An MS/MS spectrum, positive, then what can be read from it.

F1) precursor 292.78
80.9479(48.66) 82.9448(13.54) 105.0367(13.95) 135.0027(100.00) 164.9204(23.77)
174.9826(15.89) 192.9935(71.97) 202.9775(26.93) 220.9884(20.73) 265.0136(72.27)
Reads as inorganic or metal-containing ion. A better scan would help confirm this. (p = 0.78). It comes off at 0.8 min.
